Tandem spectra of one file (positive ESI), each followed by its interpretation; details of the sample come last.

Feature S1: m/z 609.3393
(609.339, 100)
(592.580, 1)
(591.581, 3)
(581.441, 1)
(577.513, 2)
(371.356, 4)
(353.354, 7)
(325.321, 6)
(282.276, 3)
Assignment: Tentative composition C34H50NaO8+. A better scan would help confirm this. Eluted at 13.8 min.

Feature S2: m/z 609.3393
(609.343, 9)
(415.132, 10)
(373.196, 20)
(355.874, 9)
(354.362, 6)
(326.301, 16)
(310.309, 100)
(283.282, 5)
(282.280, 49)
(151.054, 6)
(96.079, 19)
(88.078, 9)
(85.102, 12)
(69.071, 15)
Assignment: Tentative composition C34H50NaO8+. A better scan would help confirm this. Much of the strong signal is not assigned to this ion. Eluted at 13.8 min.

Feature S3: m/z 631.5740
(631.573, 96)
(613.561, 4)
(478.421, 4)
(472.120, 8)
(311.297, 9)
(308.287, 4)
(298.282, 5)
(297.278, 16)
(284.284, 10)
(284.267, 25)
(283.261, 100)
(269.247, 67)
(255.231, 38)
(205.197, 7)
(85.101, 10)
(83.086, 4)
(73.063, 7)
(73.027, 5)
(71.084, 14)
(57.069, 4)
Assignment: Fragments with one fitting formula: 85.101 C6H13+. Candidate ion formulas, none certain: C38H76N2NaO3+, score 0.10. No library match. Eluted at 13.7 min.

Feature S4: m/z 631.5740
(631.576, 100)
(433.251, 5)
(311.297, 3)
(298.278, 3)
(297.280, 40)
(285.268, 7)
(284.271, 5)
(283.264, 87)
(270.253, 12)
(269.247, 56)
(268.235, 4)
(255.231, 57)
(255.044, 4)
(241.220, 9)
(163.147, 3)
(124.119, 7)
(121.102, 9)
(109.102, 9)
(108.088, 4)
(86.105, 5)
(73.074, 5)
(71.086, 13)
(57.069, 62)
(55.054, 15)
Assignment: Fragments with one fitting formula: 71.086 C5H11+, 57.069 C4H9+, 55.054 C4H7+. Candidate ion formulas, none certain: C40H75N2O3+, score 0.14. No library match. Eluted at 13.8 min.

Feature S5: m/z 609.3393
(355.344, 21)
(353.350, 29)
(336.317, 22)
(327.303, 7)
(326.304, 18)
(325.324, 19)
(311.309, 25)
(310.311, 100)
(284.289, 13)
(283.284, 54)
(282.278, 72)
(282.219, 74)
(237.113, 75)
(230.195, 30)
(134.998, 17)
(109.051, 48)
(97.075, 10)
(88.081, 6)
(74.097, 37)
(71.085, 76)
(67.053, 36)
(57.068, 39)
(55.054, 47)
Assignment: Tentative composition C34H50NaO8+. A better scan would help confirm this. Much of the strong signal is not assigned to this ion. Eluted at 13.8 min.

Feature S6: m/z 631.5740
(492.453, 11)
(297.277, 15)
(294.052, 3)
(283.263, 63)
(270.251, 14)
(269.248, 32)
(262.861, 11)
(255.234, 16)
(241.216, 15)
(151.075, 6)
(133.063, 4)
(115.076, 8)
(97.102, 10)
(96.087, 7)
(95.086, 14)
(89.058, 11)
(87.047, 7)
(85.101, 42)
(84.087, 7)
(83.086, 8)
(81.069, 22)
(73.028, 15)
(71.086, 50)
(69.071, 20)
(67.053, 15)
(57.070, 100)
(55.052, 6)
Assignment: Fragments with one fitting formula: 115.076 C6H11O2+, 97.102 C7H13+, 95.086 C7H11+, 85.101 C6H13+, 83.086 C6H11+, 81.069 C6H9+, 73.028 C3H5O2+, 71.086 C5H11+, 57.070 C4H9+. Candidate ion formulas, none certain: C40H75N2O3+, score 0.08. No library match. Eluted at 13.7 min.

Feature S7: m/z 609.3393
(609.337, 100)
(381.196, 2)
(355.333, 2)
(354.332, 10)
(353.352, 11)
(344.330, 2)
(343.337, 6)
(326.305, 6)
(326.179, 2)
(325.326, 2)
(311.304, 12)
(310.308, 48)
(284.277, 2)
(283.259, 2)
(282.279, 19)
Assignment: Tentative composition C34H50NaO8+. A better scan would help confirm this. Eluted at 13.7 min.

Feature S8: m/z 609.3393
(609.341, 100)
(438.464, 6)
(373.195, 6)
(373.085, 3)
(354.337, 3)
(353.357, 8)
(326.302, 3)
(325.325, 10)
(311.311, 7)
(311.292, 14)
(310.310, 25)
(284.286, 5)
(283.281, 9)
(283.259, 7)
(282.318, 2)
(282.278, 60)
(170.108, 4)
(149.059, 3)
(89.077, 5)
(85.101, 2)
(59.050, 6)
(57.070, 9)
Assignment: Tentative composition C34H50NaO8+. A better scan would help confirm this. Eluted at 13.7 min.

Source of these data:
MS platform: 6545 Q-TOF LC/MS
Study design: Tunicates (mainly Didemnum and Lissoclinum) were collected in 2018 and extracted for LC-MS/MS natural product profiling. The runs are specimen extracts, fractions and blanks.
Run type: blank
Method: Agilent 6545 Q-TOF LC/MS
Title: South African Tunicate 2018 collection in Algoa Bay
